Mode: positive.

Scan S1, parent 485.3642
{485.3603, 100%} precursor, {321.2755, 27%} C19H38NaO2+, {322.2799, 6%}, {165.0901, 2%}, {187.0730, 2%} C10H12NaO2+, {483.3447, 2%}, {482.3359, 1%}, {186.0643, 1%}
-> Tentative composition C29H50NaO4+. Another ion of the same compound would help confirm this. Retention time: 9.3 min.

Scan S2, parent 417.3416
{137.0595, 100%} C8H9O2+, {177.0915, 19%} C11H13O2+, {191.1058, 12%} C12H15O2+, {138.0648, 10%}, {109.0663, 7%}, {151.0752, 5%} C9H11O2+, {205.1236, 4%}
-> C27H45O3+; most likely C27H44O3 as [M+H]+. No structure assigned. A better scan would help confirm this. Retention time: 9.3 min.

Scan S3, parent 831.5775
{427.2830, 100%}, {426.2759, 59%}, {428.2877, 20%}, {829.5555, 15%}, {828.5493, 7%}, {429.2802, 5%} C30H37O2+
-> [2M+Na]+ of C25H40O4; a weak lead is 11'-Carboxy-gamma-chromanol, Cc1c(O)cc2c(c1C)OC(C)(CCCC(C)CCCC(C)CCC(=O)O)CC2 or something close to it. Another ion of the same compound would help confirm this. Retention time: 9.6 min.

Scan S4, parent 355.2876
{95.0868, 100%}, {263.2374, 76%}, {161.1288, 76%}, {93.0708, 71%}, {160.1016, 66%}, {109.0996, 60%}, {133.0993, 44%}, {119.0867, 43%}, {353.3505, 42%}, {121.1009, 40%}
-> Composition C21H39O4+; not identified further. A better scan would help confirm this. Some main peaks are unassigned, so the spectrum may be mixed. Retention time: 9.5 min.

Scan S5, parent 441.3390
{165.0918, 100%} C10H13O2+, {439.2779, 22%}, {205.1233, 12%} C13H17O2+, {166.0961, 11%}, {137.0957, 11%} C9H13O+, {313.2728, 9%} C19H37O3+, {275.1913, 8%}, {317.2054, 8%}, {149.0971, 7%} C10H13O+, {187.1486, 7%} C14H19+
-> C29H45O3+; most likely C29H44O3 as [M+H]+. No structure assigned. Class: Prenol lipids. Retention time: 9.3 min.
Chance of each structure for C29H44O3 [M+H]+: 13'-hydroxy-alpha-tocotrienol, CC(=CCCC(C)=CCCC(C)=CCCC1(C)CCc2c(C)c(O)c(C)c(C)c2O1)CO, p=0.22; something else, p=0.78

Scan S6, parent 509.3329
{245.0491, 100%} C10H13O5S+, {165.0911, 85%} C10H13O2+, {205.1231, 62%} C13H17O2+, {285.0784, 36%} C13H17O5S+, {151.0755, 25%} C9H11O2+, {246.0539, 17%}, {166.0932, 13%}, {206.1250, 9%}, {286.0798, 8%}, {187.1125, 7%} C13H15O+
-> C29H49O5S+; most likely C29H48O5S as [M+H]+. No structure assigned. Retention time: 9.4 min.
Chance of each structure for C29H48O5S [M+H]+: Cc1c(C)c2c(c(C)c1OS(=O)(=O)O)CCC(C)(C=CCC(C)CCCC(C)CCCC(C)C)O2 (in silico), p=0.10; something else, p=0.90

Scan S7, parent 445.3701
{165.0913, 100%} C10H13O2+, {203.1074, 19%} C13H15O2+, {166.0934, 11%}, {137.0952, 9%} C9H13O+, {189.0891, 6%}, {177.0900, 5%}, {231.1370, 5%} C15H19O2+
-> C29H49O3+; most likely C29H48O3 as [M+H]+. No structure assigned. Class: Prenol lipids. A better scan would help confirm this. Retention time: 10.0 min.
Chance of each structure for C29H48O3 [M+H]+: Cc1c(C)c2c(c(C)c1O)CCC(C)(CCCC(C)CCCC(C)CCCC(C)C=O)O2 (in silico), p=0.08; Cc1c(C)c2c(c(C)c1O)CCC(C)(CCCC(C)CCCC(C)CCCC1(C)CO1)O2 (in silico), p=0.04; Cc1c(C)c2c(c(C)c1O)CC(=O)C(C)(CCCC(C)CCCC(C)CCCC(C)C)O2, p=0.03; something else, p=0.85

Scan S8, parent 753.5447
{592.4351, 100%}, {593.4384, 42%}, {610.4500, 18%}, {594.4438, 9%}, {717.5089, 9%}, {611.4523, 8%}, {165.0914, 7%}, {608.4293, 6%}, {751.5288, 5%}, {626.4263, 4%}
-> Ranked ion formulas (unconfirmed): C38H78N2O10P+ 0.17. Retention time: 9.5 min.

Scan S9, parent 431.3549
{151.0762, 100%} C9H11O2+, {177.0909, 35%} C11H13O2+, {203.1087, 16%}, {191.1061, 13%} C12H15O2+, {152.0766, 11%}, {189.0936, 9%}, {165.0921, 7%}, {371.1927, 5%}, {217.1251, 4%}, {135.0837, 4%}
-> Tentative composition C28H47O3+. A better scan would help confirm this. Retention time: 9.2 min.

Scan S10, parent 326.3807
{326.3795, 100%} precursor, {186.2213, 45%} C12H28N+, {187.2242, 6%}, {184.2019, 3%}, {251.9119, 3%}, {186.1941, 2%}, {275.1358, 2%}, {223.0727, 2%}, {148.0723, 2%}, {312.0881, 2%}
-> [M]+ of C22H48N; probably Didecyl-dimethylammonium, CCCCCCCCCC[N+](C)(C)CCCCCCCCCC or a near isomer. Class: Organonitrogen compounds. Retention time: 9.5 min.
Chance of each structure for C22H48N [M]+: Didecyl-dimethylammonium, CCCCCCCCCC[N+](C)(C)CCCCCCCCCC, p=0.33; something else, p=0.67

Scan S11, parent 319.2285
{165.0920, 100%} C10H13O2+, {166.0953, 15%}, {137.0955, 14%} C9H13O+, {95.0875, 5%}, {119.0839, 5%}
-> Tentative composition C20H31O3+. The call may need more than this one scan. Retention time: 9.3 min.

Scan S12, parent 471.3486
{471.3445, 100%} precursor, {321.2764, 11%} C19H38NaO2+, {151.0748, 3%} C9H11O2+, {322.2790, 3%}, {469.3156, 3%}, {213.0865, 2%}, {173.0583, 2%} C9H10NaO2+, {310.1893, 2%}, {259.0484, 1%}, {207.0321, 1%}
-> Tentative composition C28H48NaO4+. A better scan would help confirm this. Retention time: 9.4 min.

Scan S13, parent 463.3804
{165.0911, 100%} C10H13O2+, {294.3155, 12%}, {166.0953, 10%}, {205.1226, 8%} C13H17O2+, {426.3495, 6%}, {164.0827, 5%}
-> C29H51O4+; most likely C29H50O4 as [M+H]+. No structure assigned. Retention time: 8.9 min.
Chance of each structure for C29H50O4 [M+H]+: Cc1c(C)c2c(c(C)c1O)CCC(C)(CCCC(C)CCCC(C)(O)CCCC(C)(C)O)O2, p=0.30; Cc1c(C)c2c(c(C)c1O)CCC(C)(CCCC(C)CC(O)CC(C)CCCC(C)(C)O)O2, p=0.04; something else, p=0.66

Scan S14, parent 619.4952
{321.2401, 100%} C18H34NaO3+, {322.2436, 21%}
-> Tentative composition C36H68NaO6+. Retention time: 9.0 min.

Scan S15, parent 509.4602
{237.2227, 100%}, {219.2110, 96%} C16H27+, {135.1168, 56%} C10H15+, {163.1491, 36%} C12H19+, {149.1325, 35%} C11H17+, {121.0998, 33%}, {142.0284, 26%}, {177.1644, 23%} C13H21+, {139.1117, 23%} C9H15O+, {220.2144, 21%}
-> Composition C32H61O4+; not identified further. Class: Fatty Acyls. Retention time: 10.3 min.

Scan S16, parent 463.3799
{165.0907, 100%} C10H13O2+, {205.1228, 96%} C13H17O2+, {149.0974, 33%}, {178.0965, 18%}, {203.1059, 14%} C13H15O2+, {166.0961, 11%}, {206.1278, 11%}, {95.0863, 9%} C7H11+, {444.3604, 7%}, {445.3649, 6%}
-> Tentative composition C29H51O4+. Class: Prenol lipids. Retention time: 10.1 min.
Chance of each structure for C29H50O4 [M+H]+: Cc1c(C)c2c(c(C)c1O)CCC(C)(CCCC(C)CCCC(C)(O)CCCC(C)(C)O)O2, p=0.14; Cc1c(C)c2c(c(C)c1O)CC(OO)C(C)(CCCC(C)CCCC(C)CCCC(C)C)O2, p=0.06; CC1=C(C)C(=O)C(CCC(C)(O)CCCC(C)CCCC(C)CCCC(C)CO)=C(C)C1=O, p=0.05; CC1=C(C)C(=O)C(CCC(C)(O)CCCC(C)CCCC(C)CCCC(C)(C)O)=C(C)C1=O, p=0.04; Cc1c(C)c2c(c(C)c1O)CCC(C)(CCCC(C)CC(O)CC(C)CCCC(C)(C)O)O2, p=0.04; something else, p=0.67

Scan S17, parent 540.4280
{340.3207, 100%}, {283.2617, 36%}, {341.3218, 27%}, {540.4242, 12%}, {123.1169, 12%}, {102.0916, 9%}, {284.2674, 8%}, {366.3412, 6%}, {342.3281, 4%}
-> Fragments with one fitting formula: 123.1169 C9H15+, 102.0916 C5H12NO+. Retention time: 9.3 min.

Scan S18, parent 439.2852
{165.0914, 100%} C10H13O2+, {439.2825, 83%} precursor, {275.1968, 55%}, {137.0955, 26%} C9H13O+, {205.1186, 16%}, {183.0443, 12%}, {155.0081, 10%}, {313.2695, 9%}, {245.2175, 8%}, {133.1018, 8%} C10H13+
-> [M+H]+ of C21H43O7P; a weak lead is CCCCCCCCCCCCCCCC(=O)OCC(O)COP(=O)(O)OCC or something close to it. Class: Glycerophospholipids. A better scan would help confirm this. Retention time: 9.3 min.
Chance of each structure for C21H43O7P [M+H]+: CCCCCCCCCCCCCCCC(=O)OCC(O)COP(=O)(O)OCC, p=0.65; something else, p=0.35

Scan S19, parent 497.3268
{155.0100, 100%} C3H8O5P+, {98.9844, 45%} H4O4P+, {173.0209, 10%} C3H10O6P+, {165.0910, 8%} C10H13O2+, {229.0507, 4%}
-> C24H50O8P+; most likely C24H49O8P as [M+H]+. No structure assigned. Class: Glycerophospholipids. Retention time: 9.2 min.

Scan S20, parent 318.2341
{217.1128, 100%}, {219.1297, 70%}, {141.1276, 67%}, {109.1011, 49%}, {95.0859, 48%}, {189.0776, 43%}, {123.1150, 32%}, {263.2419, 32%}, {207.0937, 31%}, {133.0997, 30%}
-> Fragments with one fitting formula: 109.1011 C8H13+, 95.0859 C7H11+. Retention time: 9.1 min.

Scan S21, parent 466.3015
{165.0912, 100%} C10H13O2+, {166.0943, 22%}, {149.0978, 16%}, {126.0216, 15%} C2H8NO3S+, {466.3041, 12%} precursor, {151.0762, 11%} C9H11O2+, {208.0617, 11%}, {137.0959, 10%} C9H13O+, {161.1316, 9%} C12H17+, {323.2719, 8%} C24H35+
-> [M+H-H2O]+ of C26H45NO5S; a weak lead is Taurolithocholic acid, CC(CCC(=O)NCCS(=O)(=O)O)C1CCC2C3CCC4CC(O)CCC4(C)C3CCC12C or something close to it. Retention time: 9.7 min.
Chance of each structure for C26H45NO5S [M+H-H2O]+: Taurolithocholic acid, CC(CCC(=O)NCCS(=O)(=O)O)C1CCC2C3CCC4CC(O)CCC4(C)C3CCC12C, p=0.36; CC(CCC(=O)NCCS(=O)(=O)O)C1CCC2C3C(O)CC4CCCCC4(C)C3CCC12C, p=0.03; something else, p=0.61

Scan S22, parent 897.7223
{431.3523, 100%} C28H47O3+, {432.3543, 27%}, {151.0757, 23%} C9H11O2+, {413.3406, 15%} C28H45O2+, {191.1068, 9%} C12H15O2+, {221.1177, 9%} C13H17O3+, {205.1215, 6%} C13H17O2+, {414.3445, 4%}, {177.0908, 4%} C11H13O2+
-> Tentative composition C56H97O8+. Retention time: 9.4 min.

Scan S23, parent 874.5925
{464.2829, 100%} C26H42NO4S+, {465.2871, 22%}, {466.2722, 11%}, {357.2825, 8%} C21H41O2S+, {215.1818, 6%} C13H27S+, {838.5617, 6%} C50H80NO7S+ (loss of 2 H2O), {155.0692, 5%}, {205.1651, 5%}, {135.1170, 5%} C10H15+, {820.5555, 5%} C50H78NO6S+ (loss of 3 H2O)
-> C50H84NO9S+; most likely C50H83NO9S as [M+H]+. No structure assigned. Class: Steroids and steroid derivatives. Retention time: 9.9 min.
Chance of each structure for C50H83NO9S [M+H]+: CC(CCC(=O)OC1CCC2(C)C(C1)CC(O)C1C2CCC2(C)C(C(C)CCC(=O)NCCS(=O)(=O)O)CCC12)C1CCC2C3C(O)CC4CC(O)CCC4(C)C3CCC12C, p=0.22; CC(CCC(=O)OC1CC2CC(O)CCC2(C)C2CCC3(C)C(C(C)CCC(=O)NCCS(=O)(=O)O)CCC3C12)C1CCC2C3C(O)CC4CC(O)CCC4(C)C3CCC12C, p=0.12; CC(CCC(=O)OC1CCC2(C)C(CCC3C2CC(O)C2(C)C(C(C)CCC(=O)NCCS(=O)(=O)O)CCC32)C1)C1CCC2C3C(O)CC4CC(O)CCC4(C)C3CCC12C, p=0.08; something else, p=0.58

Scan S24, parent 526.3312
{165.0911, 100%} C10H13O2+, {428.3629, 19%}, {155.0116, 13%}, {166.0923, 11%}, {164.0887, 10%}, {149.0960, 8%} C10H13O+, {197.1004, 6%}, {205.1267, 6%}, {136.0809, 5%}, {429.3471, 5%}
-> Tentative composition C30H44N3O5+. Retention time: 9.6 min.

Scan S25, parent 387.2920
{191.1067, 100%} C12H15O2+, {151.0757, 36%} C9H11O2+, {177.0904, 35%} C11H13O2+, {205.1222, 18%} C13H17O2+, {175.1090, 15%}, {192.1081, 11%}, {189.1284, 11%} C13H17O+, {163.1124, 10%} C11H15O+, {176.0825, 9%}, {152.0805, 8%}
-> Tentative composition C25H39O3+. Retention time: 9.6 min.
Chance of each structure: 11'-Carboxy-gamma-chromanol, Cc1c(O)cc2c(c1C)OC(C)(CCCC(C)CCCC(C)CCC(=O)O)CC2 as [M+H-H2O]+, p=0.11; CCCCCCCC=CCC1(C)CCc2c(C)c(OC(C)=O)c(C)c(C)c2O1 as [M+H]+, p=0.10; CC(=O)C(C)CCCC(C)=CCCC1(C)CCc2c(C)c(O)c(C)c(C)c2O1 as [M+H]+, p=0.06; something else, p=0.73

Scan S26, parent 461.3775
{165.0915, 100%} C10H13O2+, {426.3501, 11%}, {149.0967, 10%} C10H13O+, {205.1203, 9%}, {164.0836, 8%}, {166.0973, 6%}, {177.0898, 5%}, {165.0586, 4%}, {137.0966, 4%} C9H13O+
-> Tentative composition C28H49N2O3+. Retention time: 8.9 min.

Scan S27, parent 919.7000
{471.3438, 100%} C28H48NaO4+, {472.3483, 29%}, {470.3357, 19%} C28H47NaO4+•, {473.3509, 4%}
-> Tentative composition C56H96NaO8+. Retention time: 9.4 min.

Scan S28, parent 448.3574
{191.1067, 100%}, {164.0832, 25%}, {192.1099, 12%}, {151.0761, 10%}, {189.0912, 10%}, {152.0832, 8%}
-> Fragments with one fitting formula: 151.0761 C9H11O2+. Ranked ion formulas (unconfirmed): C24H51NO4P+ 0.49; C26H46N3O3+ 0.26. Retention time: 9.4 min.

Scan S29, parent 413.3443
{177.0908, 100%} C11H13O2+, {191.1054, 28%}, {151.0769, 28%}, {203.1072, 17%} C13H15O2+, {178.0919, 14%}, {159.0825, 9%}, {165.0894, 8%}, {355.2194, 8%}, {119.0872, 6%}, {337.2083, 6%}
-> Tentative composition C28H45O2+. A better scan would help confirm this. Retention time: 9.2 min.
Chance of each structure for C28H44O2 [M+H]+: CC(C)=CCCC(C)CCCC(C)=CCCC1(C)CCc2cc(O)c(C)c(C)c2O1, p=0.16; CC(=CCCC1(C)CCc2c(C)c(O)cc(C)c2O1)CCC=C(C)CCCC(C)C, p=0.09; something else, p=0.75

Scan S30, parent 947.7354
{485.3594, 100%} C29H50NaO4+, {484.3521, 32%} C29H49NaO4+•, {486.3634, 26%}, {487.3666, 4%}
-> Tentative composition C58H100NaO8+. Another ion of the same compound would help confirm this. Retention time: 10.0 min.

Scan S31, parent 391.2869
{137.0595, 100%} C8H9O2+, {177.0913, 58%} C11H13O2+, {165.0917, 32%} C10H13O2+, {191.1055, 23%}, {163.0759, 16%} C10H11O2+, {138.0643, 11%}, {178.0951, 11%}, {109.0659, 10%}, {164.0836, 7%}, {161.0965, 5%} C11H13O+
-> C24H39O4+; most likely C24H38O4 as [M+H]+. No structure assigned. Retention time: 8.9 min.
Chance of each structure for C24H38O4 [M+H]+: Cc1cc(O)cc2c1OC(C)(CCCC(C)CCCC(C)CCC(=O)O)CC2 (in silico), p=0.10; something else, p=0.90

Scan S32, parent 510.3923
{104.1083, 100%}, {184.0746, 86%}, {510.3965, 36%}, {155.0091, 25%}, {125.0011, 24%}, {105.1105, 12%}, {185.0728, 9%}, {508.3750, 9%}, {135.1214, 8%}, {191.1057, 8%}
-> Composition C26H57NO6P+; not identified further. A better scan would help confirm this. Retention time: 8.9 min.

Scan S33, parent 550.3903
{184.0755, 100%} C12H10NO+, {104.1081, 10%}, {185.0773, 7%}, {504.2779, 5%}, {479.2427, 5%}, {461.2055, 4%}, {503.3269, 4%}, {273.0036, 4%}, {124.9988, 4%}, {216.0000, 4%}
-> Tentatively the lipid LPC 20:1 (C28H56NO7P, [M+H]+). Retention time: 8.9 min.

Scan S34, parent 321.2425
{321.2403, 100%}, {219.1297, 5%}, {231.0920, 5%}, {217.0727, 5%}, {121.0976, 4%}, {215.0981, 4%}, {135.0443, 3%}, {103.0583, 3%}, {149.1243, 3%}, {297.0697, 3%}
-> Tentative composition C18H34NaO3+. A better scan would help confirm this. Retention time: 9.0 min.

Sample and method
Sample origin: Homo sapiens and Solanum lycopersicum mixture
MS platform: maXis
Study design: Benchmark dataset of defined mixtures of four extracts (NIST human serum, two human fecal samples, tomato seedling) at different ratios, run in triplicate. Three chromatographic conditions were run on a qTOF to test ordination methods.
This injection: material: mixture of human serum (NIST SRM 1950), human fecal extracts and tomato seedling extract; extract: 70/30 methanol/water, SPE Oasis HLB; serum percent: 0
Title: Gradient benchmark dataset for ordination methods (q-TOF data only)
